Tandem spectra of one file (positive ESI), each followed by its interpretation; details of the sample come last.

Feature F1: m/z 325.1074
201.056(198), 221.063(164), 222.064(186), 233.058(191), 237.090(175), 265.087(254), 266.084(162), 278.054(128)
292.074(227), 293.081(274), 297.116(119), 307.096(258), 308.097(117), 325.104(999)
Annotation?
Losses from the precursor: H2O to 307.096, CH4O to 293.081, C2H4O2 to 265.087. RT = 3.5 min

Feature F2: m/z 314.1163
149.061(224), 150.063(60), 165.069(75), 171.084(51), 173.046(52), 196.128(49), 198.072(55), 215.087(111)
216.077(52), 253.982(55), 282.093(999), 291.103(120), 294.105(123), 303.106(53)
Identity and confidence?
Ion formula probably C15H21ClNO4+. This scan alone may not settle the call. Some main peaks are unassigned, so the spectrum may be mixed. RT = 4.8 min

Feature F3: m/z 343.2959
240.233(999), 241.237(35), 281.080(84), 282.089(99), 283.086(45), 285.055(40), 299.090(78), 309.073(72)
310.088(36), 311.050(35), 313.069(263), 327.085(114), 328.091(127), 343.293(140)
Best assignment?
Ion formula probably C19H39N2O3+. RT = 5.2 min

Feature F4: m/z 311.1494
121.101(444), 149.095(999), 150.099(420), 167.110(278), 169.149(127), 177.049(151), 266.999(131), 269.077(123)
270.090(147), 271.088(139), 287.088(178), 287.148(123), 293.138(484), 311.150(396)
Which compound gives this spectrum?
Ion formula probably C16H23O6+. Some main peaks are unassigned, so the spectrum may be mixed. RT = 3.1 min

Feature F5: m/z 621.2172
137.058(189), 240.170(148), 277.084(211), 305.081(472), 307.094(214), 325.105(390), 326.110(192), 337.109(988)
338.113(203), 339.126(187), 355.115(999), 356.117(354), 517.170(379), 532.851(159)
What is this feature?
Ion formula C30H37O14+; adduct and structure open. This ion alone may not settle the call. RT = 3.5 min

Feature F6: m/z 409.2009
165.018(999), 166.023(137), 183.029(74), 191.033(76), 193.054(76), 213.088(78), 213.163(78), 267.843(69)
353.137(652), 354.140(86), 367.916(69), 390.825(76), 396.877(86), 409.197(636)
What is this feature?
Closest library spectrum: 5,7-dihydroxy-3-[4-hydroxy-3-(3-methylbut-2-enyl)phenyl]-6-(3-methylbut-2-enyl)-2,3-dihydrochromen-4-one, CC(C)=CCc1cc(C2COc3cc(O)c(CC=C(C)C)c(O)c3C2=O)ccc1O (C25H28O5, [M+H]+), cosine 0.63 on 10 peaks; too weak to name it. Losses from the precursor: C4H8 to 353.137. RT = 7.4 min

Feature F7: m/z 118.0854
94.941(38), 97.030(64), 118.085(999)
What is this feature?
Reads as inorganic or metal-containing ion. This scan alone may not settle the call. RT = 8.9 min

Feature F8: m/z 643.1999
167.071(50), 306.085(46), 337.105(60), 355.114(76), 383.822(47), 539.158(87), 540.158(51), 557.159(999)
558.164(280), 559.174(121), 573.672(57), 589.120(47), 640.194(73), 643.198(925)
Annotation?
[M+Na]+ of C30H36O14; a weak lead is COc1cc(C2Oc3c(OC)cc(C=CC(=O)OCC4OC(OC(C)(C)C(=O)O)C(O)C(O)C4O)cc3C2CO)ccc1O or something close to it. RT = 3.5 min

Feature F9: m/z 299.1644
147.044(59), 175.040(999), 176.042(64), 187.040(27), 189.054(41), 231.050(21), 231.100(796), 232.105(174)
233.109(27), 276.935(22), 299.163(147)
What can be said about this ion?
Ion formula C19H23O3+; adduct and structure open. This scan alone may not settle the call. RT = 8.1 min

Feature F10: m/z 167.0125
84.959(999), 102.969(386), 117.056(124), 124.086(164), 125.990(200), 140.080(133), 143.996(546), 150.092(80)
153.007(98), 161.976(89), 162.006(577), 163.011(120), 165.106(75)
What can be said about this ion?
Likely calcium adduct ion: CaC5H7N2O2+. RT = 9.8 min

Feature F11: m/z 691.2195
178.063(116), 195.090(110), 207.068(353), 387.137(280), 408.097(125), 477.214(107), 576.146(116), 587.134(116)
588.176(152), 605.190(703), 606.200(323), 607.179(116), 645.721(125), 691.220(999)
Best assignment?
Ion formula probably C31H40NaO16+. This scan alone may not settle the call. RT = 3.3 min

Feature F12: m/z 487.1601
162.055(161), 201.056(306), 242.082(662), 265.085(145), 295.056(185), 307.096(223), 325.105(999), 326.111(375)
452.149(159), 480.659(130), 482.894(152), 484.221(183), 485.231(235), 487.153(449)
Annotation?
Ion formula C25H27O10+; adduct and structure open. This scan alone may not settle the call. RT = 3.5 min

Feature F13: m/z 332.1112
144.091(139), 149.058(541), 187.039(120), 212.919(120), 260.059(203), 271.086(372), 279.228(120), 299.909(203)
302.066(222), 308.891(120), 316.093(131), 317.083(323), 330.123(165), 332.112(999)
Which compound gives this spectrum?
Unassigned. RT = 5.5 min

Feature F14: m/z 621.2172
175.038(140) [C10H7O3+], 177.055(208) [C10H9O3+], 180.078(79), 201.055(474) [C12H9O3+], 202.057(91), 265.091(84) [C10H17O8+], 305.083(105), 307.100(99)
325.106(431) [C19H17O5+], 337.110(270), 355.117(999) [C20H19O6+], 356.118(262), 517.171(413) [C26H29O11+ (C4H8O3 lost)], 518.174(75)
Annotation?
[M+H]+ of C30H36O14; a weak lead is COc1cc(C2Oc3c(OC)cc(C=CC(=O)OCC4OC(OC(C)(C)C(=O)O)C(O)C(O)C4O)cc3C2CO)ccc1O or something close to it. Likely class: 2-arylbenzofuran flavonoids. RT = 2.7 min.
Structure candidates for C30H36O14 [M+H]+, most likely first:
  COc1cc(C2Oc3c(OC)cc(C=CC(=O)OCC4OC(OC(C)(C)C(=O)O)C(O)C(O)C4O)cc3C2CO)ccc1O (0.56)
  none of these (0.44)

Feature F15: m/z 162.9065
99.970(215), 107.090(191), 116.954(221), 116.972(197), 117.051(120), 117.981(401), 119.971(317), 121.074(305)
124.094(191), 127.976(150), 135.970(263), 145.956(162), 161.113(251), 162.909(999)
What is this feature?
Reads as inorganic or metal-containing ion. RT = 11.3 min

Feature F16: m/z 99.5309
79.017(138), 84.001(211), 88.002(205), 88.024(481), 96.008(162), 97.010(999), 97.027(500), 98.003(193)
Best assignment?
No annotation. RT = 10.0 min

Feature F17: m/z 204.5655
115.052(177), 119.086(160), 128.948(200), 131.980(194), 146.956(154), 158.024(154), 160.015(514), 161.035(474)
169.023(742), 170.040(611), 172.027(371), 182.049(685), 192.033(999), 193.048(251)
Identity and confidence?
Unassigned. RT = 5.5 min

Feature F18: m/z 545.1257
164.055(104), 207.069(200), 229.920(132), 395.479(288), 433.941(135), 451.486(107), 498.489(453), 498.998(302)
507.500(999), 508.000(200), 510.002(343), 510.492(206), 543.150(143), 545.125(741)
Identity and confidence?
Ion formula probably C24H26NaO13+. This ion alone may not settle the call. Some main peaks are unassigned, so the spectrum may be mixed. RT = 3.1 min

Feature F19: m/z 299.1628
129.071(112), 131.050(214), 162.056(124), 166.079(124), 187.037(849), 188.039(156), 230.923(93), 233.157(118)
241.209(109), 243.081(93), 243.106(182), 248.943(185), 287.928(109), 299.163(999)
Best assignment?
Ion formula probably C19H23O3+. This scan alone may not settle the call. Some main peaks are unassigned, so the spectrum may be mixed. RT = 7.3 min

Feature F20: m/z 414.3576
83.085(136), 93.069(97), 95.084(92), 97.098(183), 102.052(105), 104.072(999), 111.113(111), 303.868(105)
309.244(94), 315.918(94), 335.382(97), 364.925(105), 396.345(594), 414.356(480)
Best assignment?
Ion formula C24H48NO4+; adduct and structure open. RT = 9.8 min

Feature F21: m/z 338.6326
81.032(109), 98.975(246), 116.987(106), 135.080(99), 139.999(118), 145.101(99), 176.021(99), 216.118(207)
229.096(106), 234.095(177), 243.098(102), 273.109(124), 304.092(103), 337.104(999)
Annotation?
Small ions: 135.080 C9H11O+. RT = 5.3 min

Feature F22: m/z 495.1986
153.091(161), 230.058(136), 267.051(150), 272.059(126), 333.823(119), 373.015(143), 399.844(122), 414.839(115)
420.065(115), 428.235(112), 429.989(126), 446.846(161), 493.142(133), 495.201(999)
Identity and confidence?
Ion formula probably C26H32NaO8+. RT = 4.6 min

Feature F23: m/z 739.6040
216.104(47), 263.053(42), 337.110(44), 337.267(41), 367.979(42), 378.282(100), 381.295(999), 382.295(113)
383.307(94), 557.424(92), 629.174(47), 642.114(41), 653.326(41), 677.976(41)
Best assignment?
Ion formula C42H84NaO8+; adduct and structure open. This scan alone may not settle the call. RT = 10.4 min

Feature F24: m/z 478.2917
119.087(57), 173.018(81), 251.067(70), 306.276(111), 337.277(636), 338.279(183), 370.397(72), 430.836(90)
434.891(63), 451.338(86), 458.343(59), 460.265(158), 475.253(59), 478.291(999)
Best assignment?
Ion formula C23H45NO7P+; adduct and structure open. This scan alone may not settle the call. RT = 6.9 min

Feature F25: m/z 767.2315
239.857(77), 293.190(56) [C21H25O+], 365.054(62), 365.085(60), 378.373(71), 391.108(52), 395.106(999) [C29H15O2+], 395.254(60)
396.116(294), 568.146(67), 609.634(54), 633.009(64), 687.719(64), 744.583(65)
Best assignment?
Ion formula probably C40H40NaO14+. RT = 4.9 min

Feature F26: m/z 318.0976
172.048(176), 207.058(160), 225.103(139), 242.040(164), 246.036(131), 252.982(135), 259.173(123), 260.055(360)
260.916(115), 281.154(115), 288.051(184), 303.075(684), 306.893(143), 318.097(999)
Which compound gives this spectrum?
Ion formula probably C16H16NO6+. RT = 3.7 min

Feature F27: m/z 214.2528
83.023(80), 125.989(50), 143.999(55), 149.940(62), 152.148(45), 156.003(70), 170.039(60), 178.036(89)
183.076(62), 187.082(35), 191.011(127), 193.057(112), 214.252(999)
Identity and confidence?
Ion formula probably C14H32N+. RT = 5.7 min

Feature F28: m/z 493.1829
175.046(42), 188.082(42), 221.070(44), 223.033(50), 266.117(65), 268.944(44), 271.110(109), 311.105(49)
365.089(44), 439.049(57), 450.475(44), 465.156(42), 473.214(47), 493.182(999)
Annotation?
Ion formula C26H30NaO8+; adduct and structure open. This ion alone may not settle the call. RT = 4.8 min

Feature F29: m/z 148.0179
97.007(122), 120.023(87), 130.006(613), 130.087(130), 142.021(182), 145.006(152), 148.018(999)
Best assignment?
Ion formula probably C11H2N+. Possibly formed in the source. RT = 3.3 min

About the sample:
Species: Citrus sinensis
MS platform: maXis 4G
Preparation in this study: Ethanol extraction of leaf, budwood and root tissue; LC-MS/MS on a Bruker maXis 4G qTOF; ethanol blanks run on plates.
Extract: ethanol
Strain: Hamlin scion
Material: Budwood
Data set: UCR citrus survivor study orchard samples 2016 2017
